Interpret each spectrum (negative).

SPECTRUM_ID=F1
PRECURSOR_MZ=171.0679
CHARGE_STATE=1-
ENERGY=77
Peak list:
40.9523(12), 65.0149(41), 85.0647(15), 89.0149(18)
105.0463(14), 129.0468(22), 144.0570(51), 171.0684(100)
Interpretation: Ion C9H7N4-, likely [M-H]- of C9H8N4; structure open. A better scan would help confirm this. It comes off at 0.0 min.

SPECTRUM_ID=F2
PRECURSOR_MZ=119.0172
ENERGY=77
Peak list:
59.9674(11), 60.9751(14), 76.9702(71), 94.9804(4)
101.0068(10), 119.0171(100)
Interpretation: Assigned ions: 101.0068 C4H5OS-, 76.9702 CHO2S-, 60.9751 CHOS-. Ion formula probably C4H7O2S-. It comes off at 0.2 min.

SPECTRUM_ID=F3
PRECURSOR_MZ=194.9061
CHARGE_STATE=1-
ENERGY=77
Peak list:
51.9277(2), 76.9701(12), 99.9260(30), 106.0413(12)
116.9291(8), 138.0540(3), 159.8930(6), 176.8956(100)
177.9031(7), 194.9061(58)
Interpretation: Reads as inorganic or metal-containing ion. It comes off at 0.0 min.

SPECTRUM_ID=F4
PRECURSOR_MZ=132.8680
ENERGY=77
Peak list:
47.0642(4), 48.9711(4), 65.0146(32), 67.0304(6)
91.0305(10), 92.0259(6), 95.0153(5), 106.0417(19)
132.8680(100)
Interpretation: Not annotated. The spectrum may be mixed. It comes off at 0.1 min.

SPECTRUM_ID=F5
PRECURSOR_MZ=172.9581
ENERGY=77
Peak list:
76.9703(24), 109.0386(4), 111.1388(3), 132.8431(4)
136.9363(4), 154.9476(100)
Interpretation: Composition C2H5O5S2-; not identified further. A better scan would help confirm this. It comes off at 0.1 min.

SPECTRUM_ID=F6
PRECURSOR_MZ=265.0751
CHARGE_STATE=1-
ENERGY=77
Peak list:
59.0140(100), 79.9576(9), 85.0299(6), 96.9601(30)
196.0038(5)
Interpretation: Ion formula probably C10H17O6S-. A better scan would help confirm this. It comes off at 0.2 min.

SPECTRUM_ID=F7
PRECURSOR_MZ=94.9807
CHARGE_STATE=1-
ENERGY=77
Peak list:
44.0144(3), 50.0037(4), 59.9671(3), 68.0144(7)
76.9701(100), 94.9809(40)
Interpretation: Composition CH3O3S-; not identified further. A better scan would help confirm this. It comes off at 0.1 min.
Chance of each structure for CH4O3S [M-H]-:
  23% Methanesulfonic acid, CS(=O)(=O)O
  3% C=S(=O)(O)O
  74% other

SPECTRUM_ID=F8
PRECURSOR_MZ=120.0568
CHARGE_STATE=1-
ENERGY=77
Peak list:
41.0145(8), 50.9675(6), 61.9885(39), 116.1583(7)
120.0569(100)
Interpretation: Composition C6H6N3-; not identified further. A better scan would help confirm this. It comes off at 0.1 min.

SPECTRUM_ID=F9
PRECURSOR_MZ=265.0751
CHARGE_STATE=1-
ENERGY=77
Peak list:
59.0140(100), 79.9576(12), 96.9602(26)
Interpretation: Ion formula probably C10H17O6S-. A better scan would help confirm this. It comes off at 0.1 min.

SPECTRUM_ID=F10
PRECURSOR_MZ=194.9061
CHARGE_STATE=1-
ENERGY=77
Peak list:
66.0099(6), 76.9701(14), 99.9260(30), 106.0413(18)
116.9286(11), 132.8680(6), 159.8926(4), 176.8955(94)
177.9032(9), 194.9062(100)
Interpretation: Reads as inorganic or metal-containing ion. It comes off at 0.2 min.

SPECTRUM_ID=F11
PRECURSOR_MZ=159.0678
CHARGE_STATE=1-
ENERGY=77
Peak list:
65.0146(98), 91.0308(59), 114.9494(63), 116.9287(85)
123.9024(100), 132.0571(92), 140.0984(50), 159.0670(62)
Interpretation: Main product ions: 132.0571 C7H6N3-, 91.0308 C5H3N2-, 65.0146 C3HN2-. Ion formula probably C8H7N4-. It comes off at 0.1 min.

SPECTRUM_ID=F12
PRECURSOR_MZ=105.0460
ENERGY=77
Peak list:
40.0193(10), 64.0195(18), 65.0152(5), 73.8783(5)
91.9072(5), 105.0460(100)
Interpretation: Fragments: 65.0152 C3HN2-, 64.0195 C4H2N-, 40.0193 C2H2N-. Ion C6H5N2-, likely [M-H]- of C6H6N2; structure open. It comes off at 0.1 min.
Chance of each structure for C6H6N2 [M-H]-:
  26% 1,4-diazocine, C1=CC=NC=CN=C1
  12% 1,3-diazocine, C1=CC=NC=NC=C1
  4% 1,5-diazocine, C1=CN=CC=CN=C1
  58% other

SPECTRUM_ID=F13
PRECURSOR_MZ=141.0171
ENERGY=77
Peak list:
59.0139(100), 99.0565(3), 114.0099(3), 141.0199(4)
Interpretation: Ion formula probably C4H6NaO4-. This ion alone may not settle the call. It comes off at 0.1 min.

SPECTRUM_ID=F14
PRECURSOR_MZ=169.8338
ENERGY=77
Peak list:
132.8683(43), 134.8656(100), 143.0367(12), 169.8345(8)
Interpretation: Reads as inorganic or metal-containing ion. A better scan would help confirm this. It comes off at 0.1 min.

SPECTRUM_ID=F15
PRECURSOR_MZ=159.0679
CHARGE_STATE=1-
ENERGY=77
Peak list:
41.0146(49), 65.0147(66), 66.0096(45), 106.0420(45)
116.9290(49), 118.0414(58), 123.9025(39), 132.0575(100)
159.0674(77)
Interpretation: Ion C8H7N4-, likely [M-H]- of C8H8N4; structure open. A better scan would help confirm this. It comes off at 0.1 min.

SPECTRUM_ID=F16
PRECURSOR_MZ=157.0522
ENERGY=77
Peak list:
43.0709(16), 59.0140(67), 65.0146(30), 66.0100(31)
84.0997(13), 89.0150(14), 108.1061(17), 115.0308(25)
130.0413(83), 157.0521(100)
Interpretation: Ion C8H5N4-, likely [M-H]- of C8H6N4; structure open. The spectrum may be mixed. It comes off at 0.1 min.
Chance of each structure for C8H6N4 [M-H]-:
  5% [3-(cyanoamino)phenyl]cyanamide, N#CNc1cccc(NC#N)c1
  5% [2-(cyanoamino)phenyl]cyanamide, N#CNc1ccccc1NC#N
  5% quinoxaline-2,3-diimine, N=C1N=c2ccccc2=NC1=N
  4% [4-(cyanoamino)phenyl]cyanamide, N#CNc1ccc(NC#N)cc1
  81% other

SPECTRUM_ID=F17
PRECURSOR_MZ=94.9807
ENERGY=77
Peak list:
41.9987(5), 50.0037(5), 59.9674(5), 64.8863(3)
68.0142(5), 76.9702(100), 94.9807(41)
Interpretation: Composition CH3O3S-; not identified further. A better scan would help confirm this. It comes off at 0.1 min.
Chance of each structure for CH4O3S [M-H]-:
  22% Methanesulfonic acid, CS(=O)(=O)O
  5% C=S(=O)(O)O
  3% hydroxymethanesulfinic acid, O=S(O)CO
  70% other

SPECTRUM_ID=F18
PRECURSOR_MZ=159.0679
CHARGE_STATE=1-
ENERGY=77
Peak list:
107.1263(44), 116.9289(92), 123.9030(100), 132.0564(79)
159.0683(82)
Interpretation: Ion formula probably C8H7N4-. Some main peaks are unassigned, so the spectrum may be mixed. It comes off at 0.2 min.

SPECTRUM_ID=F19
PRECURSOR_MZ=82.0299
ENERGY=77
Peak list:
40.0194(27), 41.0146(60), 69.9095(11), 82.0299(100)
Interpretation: Ion formula probably C4H4NO-. The spectrum may be mixed. It comes off at 0.2 min.

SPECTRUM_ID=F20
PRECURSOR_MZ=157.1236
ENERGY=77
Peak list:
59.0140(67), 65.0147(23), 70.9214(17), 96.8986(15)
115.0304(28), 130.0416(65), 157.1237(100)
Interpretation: Ion C9H17O2-, likely [M-H]- of C9H18O2; structure open. The spectrum may be mixed. It comes off at 0.1 min.

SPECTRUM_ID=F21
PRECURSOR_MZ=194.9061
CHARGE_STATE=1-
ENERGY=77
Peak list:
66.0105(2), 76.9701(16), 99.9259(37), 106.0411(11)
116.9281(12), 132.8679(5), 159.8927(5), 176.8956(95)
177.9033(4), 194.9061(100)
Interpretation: Reads as inorganic or metal-containing ion. It comes off at 0.1 min.

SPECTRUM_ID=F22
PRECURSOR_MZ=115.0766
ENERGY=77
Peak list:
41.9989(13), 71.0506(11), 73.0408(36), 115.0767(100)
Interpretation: Ion C6H11O2-, likely [M-H]- of C6H12O2; structure open. It comes off at 0.2 min.

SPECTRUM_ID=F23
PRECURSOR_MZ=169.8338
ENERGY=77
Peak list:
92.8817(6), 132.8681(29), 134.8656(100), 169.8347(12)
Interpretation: Reads as inorganic or metal-containing ion. A better scan would help confirm this. It comes off at 0.1 min.

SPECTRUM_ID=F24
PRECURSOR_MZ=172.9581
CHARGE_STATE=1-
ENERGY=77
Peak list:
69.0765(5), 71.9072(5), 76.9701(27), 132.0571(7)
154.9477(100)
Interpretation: Composition C2H5O5S2-; not identified further. A better scan would help confirm this. It comes off at 0.2 min.

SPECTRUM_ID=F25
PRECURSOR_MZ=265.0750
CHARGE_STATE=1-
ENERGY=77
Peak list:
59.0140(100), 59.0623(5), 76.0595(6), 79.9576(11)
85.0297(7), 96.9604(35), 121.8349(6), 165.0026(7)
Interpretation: Ion formula probably C10H17O6S-. A better scan would help confirm this. It comes off at 0.0 min.

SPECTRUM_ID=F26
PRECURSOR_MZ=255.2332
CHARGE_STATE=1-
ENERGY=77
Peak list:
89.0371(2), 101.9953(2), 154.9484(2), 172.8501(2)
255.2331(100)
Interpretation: Composition C16H31O2-; not identified further. It comes off at 0.1 min.

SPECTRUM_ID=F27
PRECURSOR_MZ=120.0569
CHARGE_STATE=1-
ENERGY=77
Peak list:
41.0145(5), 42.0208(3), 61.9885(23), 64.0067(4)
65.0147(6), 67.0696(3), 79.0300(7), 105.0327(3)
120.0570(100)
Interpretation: Assigned ions: 79.0300 C4H3N2-, 65.0147 C3HN2-. Composition C6H6N3-; not identified further. It comes off at 0.1 min.

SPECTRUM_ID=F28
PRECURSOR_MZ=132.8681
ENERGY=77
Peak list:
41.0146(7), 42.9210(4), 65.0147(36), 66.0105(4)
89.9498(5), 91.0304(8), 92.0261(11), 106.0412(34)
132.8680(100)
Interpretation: No confident match or formula. It comes off at 0.2 min.

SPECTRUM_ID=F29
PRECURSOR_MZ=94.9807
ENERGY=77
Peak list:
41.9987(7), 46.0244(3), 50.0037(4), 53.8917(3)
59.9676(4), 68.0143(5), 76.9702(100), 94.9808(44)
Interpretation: Ion CH3O3S-, likely [M-H]- of CH4O3S; structure open. A better scan would help confirm this. It comes off at 0.2 min.
Chance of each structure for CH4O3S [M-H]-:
  29% Methanesulfonic acid, CS(=O)(=O)O
  4% C=S(=O)(O)O
  67% other

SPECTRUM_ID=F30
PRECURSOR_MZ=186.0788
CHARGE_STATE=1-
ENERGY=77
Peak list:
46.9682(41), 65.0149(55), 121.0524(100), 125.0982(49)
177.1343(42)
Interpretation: Main product ions: 121.0524 C5H5N4-, 65.0149 C3HN2-. Ion C9H8N5-, likely [M-H]- of C9H9N5; structure open. It comes off at 0.2 min.

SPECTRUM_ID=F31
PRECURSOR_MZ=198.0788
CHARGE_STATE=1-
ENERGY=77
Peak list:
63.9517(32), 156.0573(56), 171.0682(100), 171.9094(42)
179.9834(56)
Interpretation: Assigned ions: 171.0682 C9H7N4-, 156.0573 C9H6N3-. Ion C10H8N5-, likely [M-H]- of C10H9N5; structure open. It comes off at 0.1 min.

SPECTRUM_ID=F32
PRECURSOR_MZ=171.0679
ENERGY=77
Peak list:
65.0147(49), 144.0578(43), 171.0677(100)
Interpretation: Fragments: 144.0578 C8H6N3-, 65.0147 C3HN2-. Ion C9H7N4-, likely [M-H]- of C9H8N4; structure open. It comes off at 0.2 min.

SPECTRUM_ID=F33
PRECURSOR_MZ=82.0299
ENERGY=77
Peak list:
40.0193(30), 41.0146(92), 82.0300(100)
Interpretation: Composition C4H4NO-; not identified further. Possibly formed in the source. It comes off at 0.1 min.

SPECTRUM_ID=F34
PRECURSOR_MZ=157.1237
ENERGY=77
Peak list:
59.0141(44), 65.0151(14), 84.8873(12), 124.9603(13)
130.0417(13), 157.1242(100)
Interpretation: Ion C9H17O2-, likely [M-H]- of C9H18O2; structure open. The spectrum may be mixed. It comes off at 0.2 min.

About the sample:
Acquired on: Thermo Orbitrap Exploris 240
This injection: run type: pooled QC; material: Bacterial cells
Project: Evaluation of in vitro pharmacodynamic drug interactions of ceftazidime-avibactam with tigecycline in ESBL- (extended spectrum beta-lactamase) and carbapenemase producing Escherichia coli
